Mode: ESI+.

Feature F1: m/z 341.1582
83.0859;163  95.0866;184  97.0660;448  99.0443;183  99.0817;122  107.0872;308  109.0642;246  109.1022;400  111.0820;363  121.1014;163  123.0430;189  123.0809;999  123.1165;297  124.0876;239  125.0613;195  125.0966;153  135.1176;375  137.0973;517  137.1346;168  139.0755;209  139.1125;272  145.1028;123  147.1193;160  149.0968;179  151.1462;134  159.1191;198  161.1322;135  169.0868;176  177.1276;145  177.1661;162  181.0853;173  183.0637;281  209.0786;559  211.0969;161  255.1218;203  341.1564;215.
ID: Ion formula probably C15H26NaO7+. This spectrum alone may not be enough to confirm it. Retention time: 10.8 min.
Peak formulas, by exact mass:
83.0859 C6H11+
95.0866 C7H11+
97.0660 C6H9O+
99.0443 C5H7O2+
99.0817 C6H11O+
109.1022 C8H13+
111.0820 C7H11O+
121.1014 C9H13+
125.0613 C7H9O2+
125.0966 C8H13O+
135.1176 C10H15+
137.0973 C9H13O+
139.0755 C8H11O2+
139.1125 C9H15O+
145.1028 C11H13+
149.0968 C10H13O+
169.0868 C9H13O3+
177.1276 C12H17O+
181.0853 C8H14NaO3+
183.0637 C7H12NaO4+
211.0969 C11H15O4+
341.1564 C15H26NaO7+ precursor

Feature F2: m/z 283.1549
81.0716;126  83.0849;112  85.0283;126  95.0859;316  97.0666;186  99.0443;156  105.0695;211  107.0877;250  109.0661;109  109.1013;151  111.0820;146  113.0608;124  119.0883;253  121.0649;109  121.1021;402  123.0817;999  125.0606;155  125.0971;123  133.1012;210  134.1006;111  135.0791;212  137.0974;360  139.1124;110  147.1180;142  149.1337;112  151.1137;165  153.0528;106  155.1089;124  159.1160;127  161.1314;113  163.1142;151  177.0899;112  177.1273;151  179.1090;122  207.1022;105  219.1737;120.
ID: [M+H]+ of C15H22O5, probably artemisinin, CC1CCC2C(C)C(=O)OC3OC4(C)CCC1C32OO4. Retention time: 11.0 min.
Possible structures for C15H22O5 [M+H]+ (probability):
artemisinin, CC1CCC2C(C)C(=O)OC3OC4(C)CCC1C32OO4: 0.70
CC1CCC2CC(=O)OC3(C)OC4(C)CCC1C23OO4: 0.05
CC1CCC23OOC(C)(O2)C2OC3(C1)C(C)C(=O)C2C: 0.04
CC1COC2OC3(C)CCC4C(C)C(=O)CC1C24OO3: 0.03
other: 0.18
Peak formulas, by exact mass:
85.0283 C4H5O2+
95.0859 C7H11+
99.0443 C5H7O2+
105.0695 C8H9+
109.0661 C7H9O+
109.1013 C8H13+
111.0820 C7H11O+
113.0608 C6H9O2+
121.0649 C8H9O+
121.1021 C9H13+
125.0606 C7H9O2+
125.0971 C8H13O+
133.1012 C10H13+
137.0974 C9H13O+
139.1124 C9H15O+
147.1180 C11H15+
149.1337 C11H17+
207.1022 C12H15O3+ (C3H8O2 lost)

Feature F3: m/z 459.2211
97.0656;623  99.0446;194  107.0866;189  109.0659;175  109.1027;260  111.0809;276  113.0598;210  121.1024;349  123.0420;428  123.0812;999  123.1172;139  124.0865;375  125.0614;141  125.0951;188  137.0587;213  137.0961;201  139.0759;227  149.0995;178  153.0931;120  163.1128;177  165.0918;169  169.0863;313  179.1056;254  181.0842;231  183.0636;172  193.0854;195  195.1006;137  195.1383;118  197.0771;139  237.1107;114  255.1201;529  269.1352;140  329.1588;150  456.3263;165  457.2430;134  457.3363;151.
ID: Fragments with one fitting formula: 163.1128 C11H15O+, 123.1172 C9H15+, 121.1024 C9H13+, 109.0659 C7H9O+, 107.0866 C8H11+, 97.0656 C6H9O+. Retention time: 11.3 min.

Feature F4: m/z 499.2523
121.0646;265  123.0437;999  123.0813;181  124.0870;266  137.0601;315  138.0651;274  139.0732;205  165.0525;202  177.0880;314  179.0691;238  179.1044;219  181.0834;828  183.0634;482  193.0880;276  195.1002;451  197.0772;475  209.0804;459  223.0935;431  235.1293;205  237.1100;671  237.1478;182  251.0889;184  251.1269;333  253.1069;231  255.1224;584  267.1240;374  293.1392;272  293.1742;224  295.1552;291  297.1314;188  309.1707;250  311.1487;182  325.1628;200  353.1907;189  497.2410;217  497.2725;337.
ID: Fragments with one fitting formula: 124.0870 C6H10N3+. Retention time: 12.4 min.

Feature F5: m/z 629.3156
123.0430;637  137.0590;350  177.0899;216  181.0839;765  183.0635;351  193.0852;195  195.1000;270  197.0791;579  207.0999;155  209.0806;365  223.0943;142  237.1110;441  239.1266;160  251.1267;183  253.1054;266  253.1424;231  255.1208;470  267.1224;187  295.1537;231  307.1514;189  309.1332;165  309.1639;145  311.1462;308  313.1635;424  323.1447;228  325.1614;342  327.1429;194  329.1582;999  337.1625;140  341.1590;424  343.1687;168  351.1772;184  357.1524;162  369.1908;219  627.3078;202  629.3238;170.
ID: Formula candidates: C29H50NaO13+ (95% of fragment height). Retention time: 12.5 min.

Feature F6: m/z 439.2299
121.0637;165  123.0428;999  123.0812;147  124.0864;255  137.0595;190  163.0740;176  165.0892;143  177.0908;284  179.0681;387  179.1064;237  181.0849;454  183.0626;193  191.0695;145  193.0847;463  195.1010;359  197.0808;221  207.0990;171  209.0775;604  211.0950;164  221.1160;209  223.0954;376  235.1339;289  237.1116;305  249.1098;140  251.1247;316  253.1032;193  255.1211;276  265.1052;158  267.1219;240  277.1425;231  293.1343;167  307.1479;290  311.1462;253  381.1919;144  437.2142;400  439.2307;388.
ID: No annotation. Retention time: 12.5 min.

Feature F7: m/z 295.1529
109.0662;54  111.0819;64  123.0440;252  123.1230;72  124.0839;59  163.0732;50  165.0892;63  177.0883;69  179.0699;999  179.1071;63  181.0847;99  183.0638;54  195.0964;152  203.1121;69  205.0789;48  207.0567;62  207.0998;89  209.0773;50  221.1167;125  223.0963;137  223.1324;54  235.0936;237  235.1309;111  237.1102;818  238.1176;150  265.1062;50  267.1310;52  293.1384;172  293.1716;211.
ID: Ion formula probably C14H24NaO5+. Retention time: 12.6 min.

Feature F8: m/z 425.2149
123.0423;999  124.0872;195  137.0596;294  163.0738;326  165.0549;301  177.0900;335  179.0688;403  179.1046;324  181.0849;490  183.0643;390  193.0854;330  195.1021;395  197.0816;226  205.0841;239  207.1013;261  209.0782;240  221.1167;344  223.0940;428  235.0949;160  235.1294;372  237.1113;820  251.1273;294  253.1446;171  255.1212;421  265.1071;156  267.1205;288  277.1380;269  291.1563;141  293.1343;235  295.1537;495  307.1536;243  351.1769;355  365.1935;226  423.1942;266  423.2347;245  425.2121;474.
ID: Likely formula C20H34O8 ([M+Na]+, ion C20H34NaO8+). Retention time: 12.7 min.
Peak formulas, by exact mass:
163.0738 C8H12NaO2+
165.0549 C9H9O3+
177.0900 C9H14NaO2+
179.0688 C8H12NaO3+
179.1046 C9H16NaO2+
181.0849 C8H14NaO3+
183.0643 C7H12NaO4+
193.0854 C9H14NaO3+
205.0841 C10H14NaO3+
207.1013 C10H16NaO3+
221.1167 C11H18NaO3+
235.0949 C11H16NaO4+
251.1273 C12H20NaO4+
253.1446 C14H21O4+
265.1071 C12H18NaO5+
267.1205 C12H20NaO5+
295.1537 C14H24NaO5+
307.1536 C15H24NaO5+
365.1935 C18H30NaO6+ (C2H4O2 lost)
425.2121 C20H34NaO8+ precursor

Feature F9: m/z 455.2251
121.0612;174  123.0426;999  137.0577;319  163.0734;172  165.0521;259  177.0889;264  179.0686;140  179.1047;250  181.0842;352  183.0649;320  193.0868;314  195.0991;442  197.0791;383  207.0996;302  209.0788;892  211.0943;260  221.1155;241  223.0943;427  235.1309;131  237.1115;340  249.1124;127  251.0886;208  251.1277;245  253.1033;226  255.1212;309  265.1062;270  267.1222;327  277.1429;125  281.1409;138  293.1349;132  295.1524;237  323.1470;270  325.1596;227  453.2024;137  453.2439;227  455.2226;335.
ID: Likely formula C21H36O9 ([M+Na]+, ion C21H36NaO9+). Retention time: 12.7 min.
Peak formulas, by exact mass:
163.0734 C8H12NaO2+
177.0889 C9H14NaO2+
179.0686 C8H12NaO3+
179.1047 C9H16NaO2+
181.0842 C8H14NaO3+
193.0868 C11H13O3+
207.0996 C10H16NaO3+
211.0943 C9H16NaO4+
221.1155 C11H18NaO3+
223.0943 C10H16NaO4+
235.1309 C12H20NaO3+
251.1277 C12H20NaO4+
265.1062 C12H18NaO5+
267.1222 C12H20NaO5+
277.1429 C14H22NaO4+
281.1409 C15H21O5+
295.1524 C14H24NaO5+
323.1470 C15H24NaO6+
455.2226 C21H36NaO9+ precursor

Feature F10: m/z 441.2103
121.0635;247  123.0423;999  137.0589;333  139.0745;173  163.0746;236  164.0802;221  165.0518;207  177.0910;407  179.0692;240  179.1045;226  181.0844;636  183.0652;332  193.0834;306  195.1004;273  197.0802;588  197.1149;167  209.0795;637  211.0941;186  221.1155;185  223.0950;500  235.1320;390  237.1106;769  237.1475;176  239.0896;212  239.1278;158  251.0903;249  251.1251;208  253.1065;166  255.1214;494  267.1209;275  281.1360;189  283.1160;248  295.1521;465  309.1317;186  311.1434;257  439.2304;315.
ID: Precursor loses C6H10O4 to 295.1521. Formula candidates: C20H34NaO9+ (87% of fragment height). Retention time: 13.1 min.

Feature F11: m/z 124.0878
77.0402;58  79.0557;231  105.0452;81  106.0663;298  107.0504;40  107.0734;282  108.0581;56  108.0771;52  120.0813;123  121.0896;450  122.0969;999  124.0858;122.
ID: Ion formula probably C6H10N3+. This spectrum alone may not be enough to confirm it. Much of the strong signal is not assigned to this ion. Retention time: 13.1 min.

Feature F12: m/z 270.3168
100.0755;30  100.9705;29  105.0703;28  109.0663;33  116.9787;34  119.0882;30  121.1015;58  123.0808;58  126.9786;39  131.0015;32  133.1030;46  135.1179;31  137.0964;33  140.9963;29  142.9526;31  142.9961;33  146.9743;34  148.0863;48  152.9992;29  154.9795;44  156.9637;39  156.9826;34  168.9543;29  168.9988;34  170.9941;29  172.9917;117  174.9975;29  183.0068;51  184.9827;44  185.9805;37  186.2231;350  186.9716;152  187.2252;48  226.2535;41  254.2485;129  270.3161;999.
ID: Ion formula C18H40N+; adduct and structure open. Retention time: 13.2 min.

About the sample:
Listed for the study as a whole: Homo sapiens, Vigna unguiculata
Acquired on: maXis
Extract: methanol
Dataset: legume consumption untargeted MS data
MassIVE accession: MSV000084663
